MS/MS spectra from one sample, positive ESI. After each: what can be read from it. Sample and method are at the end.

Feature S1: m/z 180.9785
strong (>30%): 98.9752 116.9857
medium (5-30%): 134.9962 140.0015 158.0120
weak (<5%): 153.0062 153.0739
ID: Reads as inorganic or metal-containing ion. Retention 231 s.

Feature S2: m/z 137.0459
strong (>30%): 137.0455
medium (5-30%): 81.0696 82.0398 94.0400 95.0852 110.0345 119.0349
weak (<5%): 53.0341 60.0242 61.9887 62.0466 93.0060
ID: [M+H]+ of C5H4N4O; best candidate, uncertain: Hypoxanthine, Oc1ncnc2nc[nH]c12. Retention 267 s.
Structure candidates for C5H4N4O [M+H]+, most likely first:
Hypoxanthine, Oc1ncnc2nc[nH]c12, p=66%
Allopurinol, Oc1ncnc2n[nH]cc12, p=7%
other, p=27%
Fragment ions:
82.0398 = C3H4N3+ loss of C2HNO
94.0400 = C4H4N3+ loss of HNCO
110.0345 = C4H4N3O+ loss of HCN
119.0349 = C5H3N4+ loss of H2O
137.0455 = C5H5N4O+ (precursor)

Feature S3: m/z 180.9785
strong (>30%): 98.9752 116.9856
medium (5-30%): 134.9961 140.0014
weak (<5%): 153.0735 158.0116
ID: Reads as inorganic or metal-containing ion. Retention 147 s.

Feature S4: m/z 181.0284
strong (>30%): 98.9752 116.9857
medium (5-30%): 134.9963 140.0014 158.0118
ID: Likely calcium adduct ion: CaC6H9N2O2+. Retention 260 s.

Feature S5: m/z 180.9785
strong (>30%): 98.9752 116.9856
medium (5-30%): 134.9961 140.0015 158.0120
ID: Reads as inorganic or metal-containing ion. Retention 205 s.

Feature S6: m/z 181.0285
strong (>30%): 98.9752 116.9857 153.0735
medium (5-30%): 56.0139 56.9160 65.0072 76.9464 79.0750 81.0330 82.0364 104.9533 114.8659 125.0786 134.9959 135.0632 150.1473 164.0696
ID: Likely calcium adduct ion: CaC6H9N2O2+. A better scan would help confirm this. Retention 108 s.

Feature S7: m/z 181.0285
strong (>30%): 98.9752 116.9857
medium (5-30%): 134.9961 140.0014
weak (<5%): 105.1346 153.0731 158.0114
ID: Likely calcium adduct ion: CaC6H9N2O2+. Retention 165 s.

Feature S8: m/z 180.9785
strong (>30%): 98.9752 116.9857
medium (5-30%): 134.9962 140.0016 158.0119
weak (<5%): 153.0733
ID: Reads as inorganic or metal-containing ion. Retention 278 s.

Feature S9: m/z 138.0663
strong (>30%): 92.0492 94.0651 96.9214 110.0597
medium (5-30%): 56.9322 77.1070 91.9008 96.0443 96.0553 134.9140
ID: Ion formula C6H8N3O+; adduct and structure open. Retention 224 s.

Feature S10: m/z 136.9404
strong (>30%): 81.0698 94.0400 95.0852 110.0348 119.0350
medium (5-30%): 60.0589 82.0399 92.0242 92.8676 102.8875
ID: No confident match or formula. Retention 242 s.

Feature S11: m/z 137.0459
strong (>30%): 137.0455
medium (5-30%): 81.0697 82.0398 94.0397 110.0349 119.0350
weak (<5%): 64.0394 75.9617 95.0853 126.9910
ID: [M+H]+ of C5H4N4O; best candidate, uncertain: Hypoxanthine, Oc1ncnc2nc[nH]c12. Retention 235 s.
Structure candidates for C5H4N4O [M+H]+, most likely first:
Hypoxanthine, Oc1ncnc2nc[nH]c12, p=67%
Allopurinol, Oc1ncnc2n[nH]cc12, p=7%
other, p=26%
Fragment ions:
82.0398 = C3H4N3+ loss of C2HNO
94.0397 = C4H4N3+ loss of HNCO
110.0349 = C4H4N3O+ loss of HCN
119.0350 = C5H3N4+ loss of H2O
137.0455 = C5H5N4O+ (precursor)

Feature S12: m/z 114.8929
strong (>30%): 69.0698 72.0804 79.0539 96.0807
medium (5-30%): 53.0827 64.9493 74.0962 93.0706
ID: Unknown. Retention 175 s.

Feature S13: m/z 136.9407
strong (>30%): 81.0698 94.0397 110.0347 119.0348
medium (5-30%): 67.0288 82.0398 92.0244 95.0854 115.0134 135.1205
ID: Unassigned. Retention 152 s.

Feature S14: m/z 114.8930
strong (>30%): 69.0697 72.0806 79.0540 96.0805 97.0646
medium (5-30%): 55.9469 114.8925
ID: Not annotated. Retention 198 s.

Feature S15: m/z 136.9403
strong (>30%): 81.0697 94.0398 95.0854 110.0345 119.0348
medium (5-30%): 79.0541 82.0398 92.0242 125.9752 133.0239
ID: Unassigned. Retention 125 s.

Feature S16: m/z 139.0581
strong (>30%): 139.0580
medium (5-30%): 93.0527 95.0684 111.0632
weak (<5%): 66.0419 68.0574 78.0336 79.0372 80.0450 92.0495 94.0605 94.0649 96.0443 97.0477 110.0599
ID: Ion formula C7H8NO2+; adduct and structure open. The selected precursor is its M+1 isotope peak. Retention 174 s.

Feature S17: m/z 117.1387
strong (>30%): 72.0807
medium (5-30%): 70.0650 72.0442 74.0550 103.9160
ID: [M+H]+ of C6H16N2, probably Tetramethylethylenediamine, CN(C)CCN(C)C. Likely class: Organonitrogen compounds. Retention 180 s.
Structure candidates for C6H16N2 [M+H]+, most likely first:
Tetramethylethylenediamine, CN(C)CCN(C)C, p=79%
N,N'-Diethylethylenediamine, CCNCCNCC, p=4%
other, p=17%
Fragment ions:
72.0807 = C4H10N+ loss of C2H7N

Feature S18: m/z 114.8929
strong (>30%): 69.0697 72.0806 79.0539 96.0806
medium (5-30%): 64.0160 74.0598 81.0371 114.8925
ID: Unassigned. Retention 265 s.

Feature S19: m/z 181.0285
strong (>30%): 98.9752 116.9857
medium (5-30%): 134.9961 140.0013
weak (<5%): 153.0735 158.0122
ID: Likely calcium adduct ion: CaC6H9N2O2+. Retention 202 s.

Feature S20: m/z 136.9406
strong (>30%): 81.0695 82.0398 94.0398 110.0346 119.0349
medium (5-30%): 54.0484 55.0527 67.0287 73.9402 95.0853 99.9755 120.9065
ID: Not annotated. Retention 180 s.

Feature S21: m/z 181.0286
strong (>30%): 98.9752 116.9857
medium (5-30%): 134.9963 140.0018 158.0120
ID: Likely calcium adduct ion: CaC6H9N2O2+. Retention 228 s.

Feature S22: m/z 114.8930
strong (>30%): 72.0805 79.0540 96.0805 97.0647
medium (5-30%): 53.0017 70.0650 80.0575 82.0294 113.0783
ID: No confident match or formula. Retention 150 s.

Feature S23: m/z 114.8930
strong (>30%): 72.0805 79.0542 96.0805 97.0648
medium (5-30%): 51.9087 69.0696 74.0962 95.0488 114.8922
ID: Unknown. Retention 129 s.

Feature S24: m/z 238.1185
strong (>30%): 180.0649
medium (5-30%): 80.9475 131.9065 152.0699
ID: Ion formula probably C11H16N3O3+. Retention 209 s.
Fragment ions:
152.0699 = C8H10NO2+ loss of C3H6N2O
180.0649 = C9H10NO3+ loss of C2H6N2

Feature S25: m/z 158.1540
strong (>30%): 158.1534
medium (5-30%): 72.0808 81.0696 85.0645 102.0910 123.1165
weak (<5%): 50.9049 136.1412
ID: C9H20NO+; most likely C9H19NO as [M+H]+. No structure assigned. Retention 141 s.
Structure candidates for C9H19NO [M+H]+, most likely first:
2,2,6,6-Tetramethyl-4-piperidinol, CC1(C)CC(O)CC(C)(C)N1, p=46%
3-amino-3,5,5-trimethylcyclohexan-1-ol, CC1(C)CC(O)CC(C)(N)C1, p=10%
other, p=44%
Fragment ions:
72.0808 = C4H10N+ loss of C5H10O
81.0696 = C6H9+ loss of C3H11NO
85.0645 = C5H9O+ loss of C4H11N
102.0910 = C5H12NO+ loss of C4H8
123.1165 = C9H15+ loss of H2O + NH3
158.1534 = C9H20NO+ (precursor)

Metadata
Acquired on: Thermo Fusion
Material: metabolite standards
Run type: standard
Method: positive ion mode
Dataset: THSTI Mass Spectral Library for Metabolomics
Tags: metabolomics, standards
